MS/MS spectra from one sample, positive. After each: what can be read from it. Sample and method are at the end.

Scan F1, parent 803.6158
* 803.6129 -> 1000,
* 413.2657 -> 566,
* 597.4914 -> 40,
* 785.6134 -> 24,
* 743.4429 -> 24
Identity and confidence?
Tentative composition C50H84NaO6+. Eluted at 9.4 min.
Peak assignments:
- 597.4914 C39H65O4+
- 803.6129 C50H84NaO6+ (precursor)

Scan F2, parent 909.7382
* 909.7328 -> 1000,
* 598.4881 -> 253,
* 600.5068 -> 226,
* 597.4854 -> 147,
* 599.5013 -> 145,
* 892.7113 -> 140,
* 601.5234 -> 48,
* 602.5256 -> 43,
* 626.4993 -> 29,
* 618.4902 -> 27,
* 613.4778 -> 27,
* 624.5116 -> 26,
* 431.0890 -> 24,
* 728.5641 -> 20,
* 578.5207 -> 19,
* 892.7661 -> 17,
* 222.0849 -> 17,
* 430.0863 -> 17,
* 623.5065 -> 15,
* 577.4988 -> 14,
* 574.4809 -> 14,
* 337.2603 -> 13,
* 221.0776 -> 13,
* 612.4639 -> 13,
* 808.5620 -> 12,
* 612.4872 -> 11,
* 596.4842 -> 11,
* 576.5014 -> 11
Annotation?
Ion formula C57H98NO7+; adduct and structure open. What was isolated is the M+1 isotope of that ion. Confidence 0.91. Eluted at 9.4 min.

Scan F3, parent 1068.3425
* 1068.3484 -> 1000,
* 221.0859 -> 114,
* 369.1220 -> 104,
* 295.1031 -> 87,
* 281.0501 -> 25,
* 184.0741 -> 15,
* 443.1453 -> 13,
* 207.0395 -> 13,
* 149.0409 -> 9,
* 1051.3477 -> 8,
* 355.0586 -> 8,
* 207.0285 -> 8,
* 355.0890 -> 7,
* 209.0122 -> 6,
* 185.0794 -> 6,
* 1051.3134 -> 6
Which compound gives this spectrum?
Likely siloxane background ion. Confidence 0.95. Eluted at 10.1 min.

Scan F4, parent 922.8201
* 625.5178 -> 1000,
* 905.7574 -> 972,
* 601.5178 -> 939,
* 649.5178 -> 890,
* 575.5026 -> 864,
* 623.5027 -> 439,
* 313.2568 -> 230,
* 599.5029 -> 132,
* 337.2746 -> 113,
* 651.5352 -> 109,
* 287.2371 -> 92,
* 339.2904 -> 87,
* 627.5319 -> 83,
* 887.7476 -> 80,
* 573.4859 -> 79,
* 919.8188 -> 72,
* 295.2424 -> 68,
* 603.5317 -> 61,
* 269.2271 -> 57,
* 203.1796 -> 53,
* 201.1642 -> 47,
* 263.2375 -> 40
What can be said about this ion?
Tentative composition C60H108NO5+. Another ion of the same compound would help confirm this. Confidence 0.57. Eluted at 10.2 min.
Peak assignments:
- 201.1642 C15H21+
- 203.1796 C15H23+
- 263.2375 C18H31O+
- 269.2271 C20H29+
- 287.2371 C20H31O+
- 295.2424 C22H31+
- 337.2746 C21H37O3+
- 339.2904 C21H39O3+
- 573.4859 C37H65O4+
- 575.5026 C37H67O4+
- 599.5029 C39H67O4+
- 601.5178 C39H69O4+
- 603.5317 C39H71O4+
- 623.5027 C41H67O4+
- 625.5178 C41H69O4+
- 627.5319 C41H71O4+
- 651.5352 C43H71O4+

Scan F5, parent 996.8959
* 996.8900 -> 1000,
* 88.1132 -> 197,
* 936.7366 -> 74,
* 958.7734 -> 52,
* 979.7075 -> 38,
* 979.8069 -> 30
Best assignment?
Tentative composition C64H118NO6+. Confidence 0.59. Eluted at 10.6 min.

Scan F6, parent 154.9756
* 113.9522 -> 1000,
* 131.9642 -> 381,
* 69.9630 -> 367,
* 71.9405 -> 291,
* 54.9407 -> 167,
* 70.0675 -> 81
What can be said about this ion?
Likely inorganic or metal-containing ion. Confidence 0.80. Eluted at 11.5 min.

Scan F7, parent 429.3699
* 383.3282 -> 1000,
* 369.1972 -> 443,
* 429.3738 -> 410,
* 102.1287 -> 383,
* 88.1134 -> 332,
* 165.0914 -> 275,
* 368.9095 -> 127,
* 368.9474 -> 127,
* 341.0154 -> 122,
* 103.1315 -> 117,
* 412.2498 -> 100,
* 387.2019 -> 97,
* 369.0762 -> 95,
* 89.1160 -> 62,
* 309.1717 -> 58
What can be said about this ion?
Losses from the precursor: C2H6O to 383.3282. Small ions: 102.1287 C6H16N+. Eluted at 14.2 min.

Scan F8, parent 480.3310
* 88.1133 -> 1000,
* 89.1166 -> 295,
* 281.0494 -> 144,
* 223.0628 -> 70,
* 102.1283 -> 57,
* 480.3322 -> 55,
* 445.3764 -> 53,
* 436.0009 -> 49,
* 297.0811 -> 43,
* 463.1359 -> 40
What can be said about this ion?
Small ions: 102.1283 C6H16N+, 88.1133 C5H14N+. Eluted at 14.6 min.

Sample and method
Source: Homo sapiens
Sample metadata: clinical group: metabolic syndrome; time: visit 1; material: plasma
Study: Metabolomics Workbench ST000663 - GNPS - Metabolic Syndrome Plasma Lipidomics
